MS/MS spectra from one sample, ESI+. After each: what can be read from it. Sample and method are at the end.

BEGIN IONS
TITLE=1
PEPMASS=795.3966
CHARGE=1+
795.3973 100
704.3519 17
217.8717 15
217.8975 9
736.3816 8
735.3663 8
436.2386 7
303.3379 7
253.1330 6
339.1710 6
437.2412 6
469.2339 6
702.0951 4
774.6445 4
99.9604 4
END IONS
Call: Ion formula probably C45H55N4O9+. This scan alone may not settle the call. tR 302 s.

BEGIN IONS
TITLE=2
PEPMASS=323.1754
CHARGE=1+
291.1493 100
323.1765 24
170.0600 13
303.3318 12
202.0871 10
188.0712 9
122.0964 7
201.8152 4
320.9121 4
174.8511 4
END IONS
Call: [M+H]+ of C20H22N2O2, probably Akuammicine, CC=C1CN2CCC34C(=C(C(=O)OC)C1CC23)Nc1ccccc14. tR 270 s.
Possible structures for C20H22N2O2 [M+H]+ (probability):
- Akuammicine, CC=C1CN2CCC34C(=C(C(=O)OC)C1CC23)Nc1ccccc14 74%
- CC=C1C2CCN3CCC4(C(=C2C(=O)OC)Nc2ccccc24)C13 4%
- CC=C1CN2CCC34CC2C1C(C(=O)OC)=C3Nc1ccccc14 3%
- C=CC1CC2CC(C(=O)OC)=C3Nc4ccccc4C34CCN1C24 (in silico) 3%
- none of these 16%

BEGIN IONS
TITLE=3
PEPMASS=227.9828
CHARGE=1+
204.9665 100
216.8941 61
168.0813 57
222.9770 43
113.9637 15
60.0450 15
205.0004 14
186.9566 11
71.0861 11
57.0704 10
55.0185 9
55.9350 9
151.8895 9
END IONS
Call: Likely inorganic or metal-containing ion. tR 272 s.

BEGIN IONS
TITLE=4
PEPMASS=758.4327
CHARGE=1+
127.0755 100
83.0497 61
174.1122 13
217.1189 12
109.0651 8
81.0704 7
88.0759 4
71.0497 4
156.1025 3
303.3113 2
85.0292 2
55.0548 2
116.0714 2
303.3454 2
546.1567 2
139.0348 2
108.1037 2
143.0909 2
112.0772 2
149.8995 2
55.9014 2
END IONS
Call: Tentatively CCC(=O)OC1C=CC=CCC(C)OC(=O)CC(O)C(OC)C(OC2OC(C)C(OC3CC(C)(O)C(O)C(C)O3)C(N(C)C)C2O)C(CC=O)CC1C or a related isomer (C38H63NO14, [M+H]+). tR 299 s.
Possible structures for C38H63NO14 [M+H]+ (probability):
- Leucomycin A7, CCC(=O)OC1C(C)OC(OC2C(C)OC(OC3C(CC=O)CC(C)C(O)C=CC=CCC(C)OC(=O)CC(O)C3OC)C(O)C2N(C)C)CC1(C)O 16%
- CCC(=O)OC1C=CC=CCC(C)OC(=O)CC(O)C(OC)C(OC2OC(C)C(OC3CC(C)(O)C(O)C(C)O3)C(N(C)C)C2O)C(CC=O)CC1C 3%
- none of these 81%

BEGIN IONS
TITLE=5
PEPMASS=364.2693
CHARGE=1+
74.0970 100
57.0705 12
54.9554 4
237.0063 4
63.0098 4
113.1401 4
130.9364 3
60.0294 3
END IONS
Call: Ion formula probably C18H38NO6+. tR 288 s.

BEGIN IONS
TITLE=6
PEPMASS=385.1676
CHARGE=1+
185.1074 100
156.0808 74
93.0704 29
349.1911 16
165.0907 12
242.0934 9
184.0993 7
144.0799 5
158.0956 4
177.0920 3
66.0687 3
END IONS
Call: Peaks explained: 185.1074 C12H13N2+, 156.0808 C11H10N+. Ion formula probably C22H26ClN2O2+. tR 309 s.

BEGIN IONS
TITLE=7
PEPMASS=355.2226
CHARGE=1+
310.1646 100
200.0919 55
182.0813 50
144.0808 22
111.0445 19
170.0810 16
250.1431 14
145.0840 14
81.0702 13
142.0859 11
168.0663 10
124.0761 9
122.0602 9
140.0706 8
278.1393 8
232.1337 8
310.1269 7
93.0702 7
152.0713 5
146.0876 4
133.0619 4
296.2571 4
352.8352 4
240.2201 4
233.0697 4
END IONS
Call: Candidate ion formulas, none certain: C18H31N2O5+ 0.49. Precursor loses C2H7N to 310.1646. Fragments with one fitting formula: 170.0810 C8H12NO3+, 144.0808 C10H10N+, 140.0706 C7H10NO2+, 124.0761 C7H10NO+, 122.0602 C7H8NO+, 111.0445 C6H7O2+, 93.0702 C7H9+, 81.0702 C6H9+. tR 293 s.

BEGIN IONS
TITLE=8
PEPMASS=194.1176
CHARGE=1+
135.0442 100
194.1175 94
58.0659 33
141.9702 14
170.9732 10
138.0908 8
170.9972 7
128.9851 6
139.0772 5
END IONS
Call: Main product ions: 138.0908 C8H12NO+, 135.0442 C8H7O2+, 58.0659 C3H8N+. Tentatively (4-carboxyphenyl)methyl-trimethylazanium, C[N+](C)(C)Cc1ccc(C(=O)O)cc1 (C11H16NO2, [M]+). tR 300 s.
Possible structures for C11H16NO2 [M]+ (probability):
- (4-carboxyphenyl)methyl-trimethylazanium, C[N+](C)(C)Cc1ccc(C(=O)O)cc1 55%
- (3-carboxyphenyl)methyl-trimethylazanium, C[N+](C)(C)Cc1cccc(C(=O)O)c1 6%
- none of these 39%

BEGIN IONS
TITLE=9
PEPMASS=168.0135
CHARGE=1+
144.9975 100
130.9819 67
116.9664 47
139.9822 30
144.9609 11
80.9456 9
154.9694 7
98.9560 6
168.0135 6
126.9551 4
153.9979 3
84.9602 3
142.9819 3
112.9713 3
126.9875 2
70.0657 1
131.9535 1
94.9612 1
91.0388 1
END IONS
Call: Likely inorganic or metal-containing ion. tR 301 s.

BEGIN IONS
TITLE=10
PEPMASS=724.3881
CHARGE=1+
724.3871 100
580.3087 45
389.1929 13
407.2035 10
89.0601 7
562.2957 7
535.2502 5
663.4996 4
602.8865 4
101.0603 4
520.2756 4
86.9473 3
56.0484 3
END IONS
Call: Tentatively Turimycin, COC1C(O)CC(=O)OC(C)CC=CC=CC(O)C(C)CC(CC=O)C1OC1OC(C)C(OC2CC(C)(O)C(O)C(C)O2)C(N(C)C)C1O (C35H59NO13, [M+Na]+). Class: Organooxygen compounds. tR 270 s.
Possible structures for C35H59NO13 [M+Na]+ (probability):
- Turimycin, COC1C(O)CC(=O)OC(C)CC=CC=CC(O)C(C)CC(CC=O)C1OC1OC(C)C(OC2CC(C)(O)C(O)C(C)O2)C(N(C)C)C1O 59%
- none of these 41%

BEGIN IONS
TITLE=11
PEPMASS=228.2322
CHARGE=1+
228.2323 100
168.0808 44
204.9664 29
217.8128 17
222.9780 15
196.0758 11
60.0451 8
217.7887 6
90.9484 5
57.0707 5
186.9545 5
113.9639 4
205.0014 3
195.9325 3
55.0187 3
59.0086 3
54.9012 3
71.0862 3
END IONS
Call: Ion formula probably C14H30NO+. Some main peaks are unassigned, so the spectrum may be mixed. tR 271 s.

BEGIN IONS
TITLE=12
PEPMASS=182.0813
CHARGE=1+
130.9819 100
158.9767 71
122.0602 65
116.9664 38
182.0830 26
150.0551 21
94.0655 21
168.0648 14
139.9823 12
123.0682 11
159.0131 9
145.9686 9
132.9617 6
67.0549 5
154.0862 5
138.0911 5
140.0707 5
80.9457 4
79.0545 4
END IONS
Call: The ion is C9H12NO3+. This scan alone may not settle the call. Some main peaks are unassigned, so the spectrum may be mixed. tR 294 s.

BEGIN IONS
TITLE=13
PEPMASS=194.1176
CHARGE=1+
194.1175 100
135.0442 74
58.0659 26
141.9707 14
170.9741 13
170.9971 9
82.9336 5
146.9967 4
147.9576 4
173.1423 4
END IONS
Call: Likely formula C11H15NO2 ([M+H]+, ion C11H16NO2+). This scan alone may not settle the call. tR 266 s.

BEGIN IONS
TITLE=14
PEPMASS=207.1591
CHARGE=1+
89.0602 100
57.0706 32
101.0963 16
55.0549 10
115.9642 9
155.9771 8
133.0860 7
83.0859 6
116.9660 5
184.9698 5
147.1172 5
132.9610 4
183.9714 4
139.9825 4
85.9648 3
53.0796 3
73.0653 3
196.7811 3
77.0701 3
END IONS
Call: Assigned ions: 89.0602 C4H9O2+, 57.0706 C4H9+. [M+H]+ of C10H22O4, probably Triethylene glycol monobutyl ether, CCCCOCCOCCOCCO. tR 267 s.
Possible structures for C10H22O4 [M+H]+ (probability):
- Triethylene glycol monobutyl ether, CCCCOCCOCCOCCO 88%
- none of these 12%

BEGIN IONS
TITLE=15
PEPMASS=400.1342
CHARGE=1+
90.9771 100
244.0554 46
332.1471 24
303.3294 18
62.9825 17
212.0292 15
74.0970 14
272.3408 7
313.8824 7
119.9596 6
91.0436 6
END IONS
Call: Candidate ion formulas, none certain: C18H27NO5PS+ 0.27. tR 294 s.

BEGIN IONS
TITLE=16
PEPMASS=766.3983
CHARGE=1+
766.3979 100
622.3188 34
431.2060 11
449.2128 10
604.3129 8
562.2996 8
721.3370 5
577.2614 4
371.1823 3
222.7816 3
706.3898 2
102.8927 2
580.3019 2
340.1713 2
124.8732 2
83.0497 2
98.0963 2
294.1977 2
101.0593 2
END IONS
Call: Main product ions: 622.3188 C30H49NNaO11+, 562.2996 C28H45NNaO9+, 431.2060 C24H31O7+. Tentatively COC1C(OC(C)=O)CC(=O)OC(C)CC=CC=CC(O)C(C)CC(CC=O)C1OC1OC(C)C(OC2CC(C)(O)C(O)C(C)O2)C(N(C)C)C1O or a related isomer (C37H61NO14, [M+Na]+). tR 291 s.
Possible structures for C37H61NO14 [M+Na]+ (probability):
- COC1C(OC(C)=O)CC(=O)OC(C)CC=CC=CC(O)C(C)CC(CC=O)C1OC1OC(C)C(OC2CC(C)(O)C(O)C(C)O2)C(N(C)C)C1O 43%
- COC1C(O)CC(=O)OC(C)CC=CC=CC(OC(C)=O)C(C)CC(CC=O)C1OC1OC(C)C(OC2CC(C)(O)C(O)C(C)O2)C(N(C)C)C1O 16%
- COC1C(OC(C)=O)CC(=O)OC(C)CC=CC=CC(O)C(C)CC(C(C)=O)C1OC1OC(C)C(OC2CC(C)(O)C(O)C(C)O2)C(N(C)C)C1O 3%
- none of these 38%

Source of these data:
MS platform: Q Exactive HF
Preparation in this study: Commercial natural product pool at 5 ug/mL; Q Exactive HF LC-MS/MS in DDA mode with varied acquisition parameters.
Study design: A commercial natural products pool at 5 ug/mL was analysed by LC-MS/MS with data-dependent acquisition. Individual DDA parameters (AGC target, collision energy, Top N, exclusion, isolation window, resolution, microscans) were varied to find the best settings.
This injection: dose: 5 ug/mL; material: commercial natural products pool; method: DDA, Top 7
Title: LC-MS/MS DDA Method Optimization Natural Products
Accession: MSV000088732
